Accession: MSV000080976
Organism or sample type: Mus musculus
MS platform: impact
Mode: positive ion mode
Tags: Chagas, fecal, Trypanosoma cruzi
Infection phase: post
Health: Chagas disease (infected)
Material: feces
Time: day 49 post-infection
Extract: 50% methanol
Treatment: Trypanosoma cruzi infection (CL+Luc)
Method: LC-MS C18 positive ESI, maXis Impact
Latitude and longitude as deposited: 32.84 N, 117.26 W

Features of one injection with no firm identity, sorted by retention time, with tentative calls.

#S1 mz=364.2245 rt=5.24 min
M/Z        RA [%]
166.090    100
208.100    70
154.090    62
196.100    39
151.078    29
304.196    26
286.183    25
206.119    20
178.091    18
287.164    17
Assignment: Tentative composition C19H30N3O4+. This spectrum alone may not be enough to confirm it. Some main peaks are unassigned, so the spectrum may be mixed.

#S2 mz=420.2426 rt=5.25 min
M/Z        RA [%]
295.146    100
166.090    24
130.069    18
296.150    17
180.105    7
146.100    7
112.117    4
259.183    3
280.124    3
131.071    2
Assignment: Formula candidates: C20H38NO6S+ (76% of fragment height). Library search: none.

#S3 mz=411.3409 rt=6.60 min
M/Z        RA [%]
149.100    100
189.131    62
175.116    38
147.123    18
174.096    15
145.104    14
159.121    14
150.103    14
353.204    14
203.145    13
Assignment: No formula scored well. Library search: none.
